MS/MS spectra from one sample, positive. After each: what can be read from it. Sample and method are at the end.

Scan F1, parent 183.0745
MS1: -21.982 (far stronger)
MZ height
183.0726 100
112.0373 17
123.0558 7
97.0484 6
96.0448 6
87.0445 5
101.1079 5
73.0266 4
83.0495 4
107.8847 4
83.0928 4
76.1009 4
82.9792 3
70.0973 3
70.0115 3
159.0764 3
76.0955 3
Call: Low-mass fragments fit 159.0764 C6H11N2O3+, 87.0445 C4H7O2+. Retention time: 8.1 min.

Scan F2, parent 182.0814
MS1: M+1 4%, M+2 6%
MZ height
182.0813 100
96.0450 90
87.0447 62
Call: Ion C9H12NO3+, likely [M+H]+ of C9H11NO3; structure open. Retention time: 8.2 min.
Assigned peaks: 87.0447: C4H7O2+ | 96.0450: C5H6NO+ | 182.0813: C9H12NO3+ (precursor)
Structure candidates for C9H11NO3 [M+H]+, most likely first: 4-pyridin-2-yloxybutanoic acid, O=C(O)CCCOc1ccccn1 0.06 | 4-(1,3-dioxolan-2-ylmethoxy)pyridine, c1cc(OCC2OCCO2)ccn1 0.05 | CNC1=CC2OC2(C=CC(=O)O)C1 0.03 | none of these 0.86

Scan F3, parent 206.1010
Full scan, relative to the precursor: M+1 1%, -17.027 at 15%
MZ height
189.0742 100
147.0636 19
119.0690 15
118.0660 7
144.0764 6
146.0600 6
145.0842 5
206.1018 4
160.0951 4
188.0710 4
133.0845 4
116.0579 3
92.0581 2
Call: Reads as magnesium adduct ion (MgC8H17NO2Na+). Retention time: 8.3 min.

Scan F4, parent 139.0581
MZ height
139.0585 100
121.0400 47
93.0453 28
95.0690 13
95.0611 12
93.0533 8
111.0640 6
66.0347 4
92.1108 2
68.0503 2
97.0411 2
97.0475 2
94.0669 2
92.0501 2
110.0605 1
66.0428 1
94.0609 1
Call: Ion formula C7H8NO2+; adduct and structure open. What was isolated is the M+1 isotope of that ion. The spectrum may be mixed. Retention time: 8.4 min.

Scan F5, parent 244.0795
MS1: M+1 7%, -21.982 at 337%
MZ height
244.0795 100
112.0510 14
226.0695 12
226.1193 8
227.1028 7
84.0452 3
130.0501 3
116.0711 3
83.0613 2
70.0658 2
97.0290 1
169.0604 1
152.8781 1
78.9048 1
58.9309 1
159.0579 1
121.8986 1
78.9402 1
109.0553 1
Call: [M+Na]+ of C8H15NO6; probably N-acetylglucosamine, CC(=O)NC1C(O)OC(CO)C(O)C1O or a near isomer. Likely class: Organooxygen compounds. Another ion of the same compound would help confirm this. Retention time: 8.5 min.
Assigned peaks: 70.0658: C4H8N+ | 84.0452: C4H6NO+ | 97.0290: C5H5O2+ | 116.0711: C5H10NO2+ | 130.0501: C5H8NO3+ | 226.0695: C8H13NNaO5+ | 244.0795: C8H15NNaO6+ (precursor)

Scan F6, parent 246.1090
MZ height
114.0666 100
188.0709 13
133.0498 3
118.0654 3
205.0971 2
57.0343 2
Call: Ion C9H16N3O5+, likely [M+H]+ of C9H15N3O5; structure open. The spectrum may be mixed. Retention time: 8.5 min.
Assigned peaks: 114.0666: C4H8N3O+

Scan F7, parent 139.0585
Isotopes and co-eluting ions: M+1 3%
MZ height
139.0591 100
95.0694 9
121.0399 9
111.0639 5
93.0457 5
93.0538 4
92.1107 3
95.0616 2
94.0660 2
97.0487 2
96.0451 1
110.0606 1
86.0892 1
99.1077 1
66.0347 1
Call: Tentative composition C7H8NO2+. What was isolated is the M+1 isotope of that ion. Retention time: 8.7 min.

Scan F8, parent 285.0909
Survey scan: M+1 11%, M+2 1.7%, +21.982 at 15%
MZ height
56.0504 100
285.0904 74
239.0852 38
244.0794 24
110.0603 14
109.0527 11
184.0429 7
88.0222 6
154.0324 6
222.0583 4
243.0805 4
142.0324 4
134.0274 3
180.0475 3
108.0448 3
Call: Losses from the precursor: CH2O2 to 239.0852. Formula candidates: C12H17N2O4S+ (91% of fragment height). Top candidate: [M+H]+ of C12H16N2O4S. Assuming C12H17N2O4S+: fragment formulas: 243.0805 C10H15N2O3S+, 239.0852 C11H15N2O2S+, 222.0583 C11H12NO2S+, 184.0429 C8H10NO2S+, 154.0324 C7H8NOS+, 110.0603 C6H8NO+, 88.0222 C3H6NS+, 56.0504 C3H6N+. Retention time: 8.9 min.

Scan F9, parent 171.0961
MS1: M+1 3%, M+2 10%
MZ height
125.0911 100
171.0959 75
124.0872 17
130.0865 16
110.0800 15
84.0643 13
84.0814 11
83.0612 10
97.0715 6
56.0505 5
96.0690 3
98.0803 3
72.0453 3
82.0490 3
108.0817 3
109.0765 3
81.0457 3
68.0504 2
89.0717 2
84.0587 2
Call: Ion formula C7H12N3O2+; adduct and structure open. What was isolated is the M+1 isotope of that ion. Retention time: 9.0 min.

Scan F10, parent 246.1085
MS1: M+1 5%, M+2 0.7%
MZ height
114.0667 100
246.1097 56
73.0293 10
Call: Tentative composition C9H16N3O5+. Retention time: 9.2 min.
Assigned peaks: 73.0293: C3H5O2+ | 114.0667: C4H8N3O+ | 246.1097: C9H16N3O5+ (precursor)

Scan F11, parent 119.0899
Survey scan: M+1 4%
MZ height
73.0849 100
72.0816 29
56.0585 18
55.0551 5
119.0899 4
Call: Ion formula C5H12NO2+; adduct and structure open. What was isolated is the M+1 isotope of that ion. Retention time: 9.2 min.

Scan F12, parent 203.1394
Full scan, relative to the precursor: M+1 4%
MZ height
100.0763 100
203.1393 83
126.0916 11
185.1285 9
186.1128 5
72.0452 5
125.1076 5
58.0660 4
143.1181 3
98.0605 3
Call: Tentatively N-Acetylisoputreanine, CC(=O)NCCCNCCCC(=O)O (C9H18N2O3, [M+H]+). Likely class: Carboxylic acids and derivatives. Retention time: 9.3 min.
Assigned peaks: 72.0452: C3H6NO+ | 100.0763: C5H10NO+ | 125.1076: C7H13N2+ | 126.0916: C7H12NO+ | 185.1285: C9H17N2O2+ | 186.1128: C9H16NO3+ | 203.1393: C9H19N2O3+ (precursor)
Structure candidates for C9H18N2O3 [M+H]+, most likely first: N-Acetylisoputreanine, CC(=O)NCCCNCCCC(=O)O 0.68 | none of these 0.32

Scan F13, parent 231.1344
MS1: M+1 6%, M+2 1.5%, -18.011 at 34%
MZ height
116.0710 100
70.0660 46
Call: Ion formula C10H19N2O4+; adduct and structure open. Likely class: Carboxylic acids and derivatives. Retention time: 9.3 min.
Assigned peaks: 70.0660: C4H8N+ | 116.0710: C5H10NO2+

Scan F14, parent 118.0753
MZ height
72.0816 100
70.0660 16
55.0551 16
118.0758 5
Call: Low-mass fragments fit 72.0816 C4H10N+, 70.0660 C4H8N+, 55.0551 C4H7+. Often a marker: 70.0660 (proline immonium); isomers are possible. The spectrum may be mixed. Retention time: 9.3 min.

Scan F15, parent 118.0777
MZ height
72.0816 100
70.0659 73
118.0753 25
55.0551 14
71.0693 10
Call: Low-mass fragments fit 55.0551 C4H7+. The spectrum may be mixed. Retention time: 9.4 min.

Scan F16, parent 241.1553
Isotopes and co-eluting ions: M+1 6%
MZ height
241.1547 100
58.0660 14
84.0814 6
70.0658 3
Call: Tentative composition C12H21N2O3+. Retention time: 9.5 min.
Assigned peaks: 58.0660: C3H8N+ | 70.0658: C4H8N+ | 84.0814: C5H10N+ | 241.1547: C12H21N2O3+ (precursor)

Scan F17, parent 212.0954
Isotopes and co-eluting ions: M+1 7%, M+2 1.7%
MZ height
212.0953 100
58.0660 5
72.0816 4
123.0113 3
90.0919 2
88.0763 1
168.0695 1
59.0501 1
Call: Ion formula C7H18NO4S+; adduct and structure open. Retention time: 9.6 min.
Assigned peaks: 58.0660: C3H8N+ | 59.0501: C3H7O+ | 72.0816: C4H10N+ | 88.0763: C4H10NO+ | 90.0919: C4H12NO+ | 123.0113: C3H7O3S+ | 168.0695: C5H14NO3S+ | 212.0953: C7H18NO4S+ (precursor)
Structure candidates for C7H17NO4S [M+H]+, most likely first: C[N+](C)(CCO)CCCS(=O)(=O)[O-] 0.30 | none of these 0.70

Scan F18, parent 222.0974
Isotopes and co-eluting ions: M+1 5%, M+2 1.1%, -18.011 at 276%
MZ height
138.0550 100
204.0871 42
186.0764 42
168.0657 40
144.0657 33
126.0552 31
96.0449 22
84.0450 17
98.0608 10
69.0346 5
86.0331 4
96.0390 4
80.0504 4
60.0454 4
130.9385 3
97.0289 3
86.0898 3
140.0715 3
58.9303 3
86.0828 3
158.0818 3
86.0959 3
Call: [M+H]+ of C8H15NO6; probably N-acetylglucosamine, CC(=O)NC1C(O)OC(CO)C(O)C1O or a near isomer. Retention time: 9.8 min.
Assigned peaks: 69.0346: C4H5O+ | 84.0450: C4H6NO+ | 96.0449: C5H6NO+ | 98.0608: C5H8NO+ | 126.0552: C6H8NO2+ | 138.0550: C7H8NO2+ | 144.0657: C6H10NO3+ | 168.0657: C8H10NO3+ | 186.0764: C8H12NO4+ | 204.0871: C8H14NO5+

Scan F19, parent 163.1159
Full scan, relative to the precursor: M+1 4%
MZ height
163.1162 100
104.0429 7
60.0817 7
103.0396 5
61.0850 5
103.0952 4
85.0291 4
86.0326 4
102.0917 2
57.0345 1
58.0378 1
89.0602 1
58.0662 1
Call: Ion formula C7H16NO3+; adduct and structure open. What was isolated is the M+1 isotope of that ion. Retention time: 9.9 min.

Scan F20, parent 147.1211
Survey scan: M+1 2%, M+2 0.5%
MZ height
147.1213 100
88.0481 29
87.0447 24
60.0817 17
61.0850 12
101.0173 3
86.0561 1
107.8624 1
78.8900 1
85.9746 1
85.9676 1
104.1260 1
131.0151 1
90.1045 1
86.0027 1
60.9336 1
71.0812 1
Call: Ion formula C7H16NO2+; adduct and structure open. What was isolated is the M+1 isotope of that ion. Retention time: 9.9 min.

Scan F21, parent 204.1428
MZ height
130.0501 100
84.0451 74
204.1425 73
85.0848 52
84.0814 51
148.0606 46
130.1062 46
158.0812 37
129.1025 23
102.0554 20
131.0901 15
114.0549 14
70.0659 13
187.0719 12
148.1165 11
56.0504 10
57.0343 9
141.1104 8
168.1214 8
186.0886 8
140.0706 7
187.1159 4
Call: Low-mass fragments fit 84.0814 C5H10N+, 70.0659 C4H8N+, 57.0343 C3H5O+, 56.0504 C3H6N+. Often a marker: 84.0814 (lysine or pipecolate immonium); isomers are possible. The spectrum may be mixed. Retention time: 10.3 min.

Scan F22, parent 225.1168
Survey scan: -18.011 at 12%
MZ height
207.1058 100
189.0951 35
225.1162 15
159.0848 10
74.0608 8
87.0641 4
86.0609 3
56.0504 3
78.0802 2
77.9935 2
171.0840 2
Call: Tentative composition C8H18NO6+. What was isolated is the M+1 isotope of that ion. Retention time: 10.4 min.

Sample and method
Organism or sample type: Homo sapiens
Mass spectrometer: Thermo Q Exactive HF hybrid Orbitrap
This injection: clinical group: not peanut allergic (tolerant); material: feces; time: infancy; chromatography: HILIC; SeQuant ZIC-pHILIC (150 x 2.1 mm,5um); allergic infant: Tolerant infant
Dataset: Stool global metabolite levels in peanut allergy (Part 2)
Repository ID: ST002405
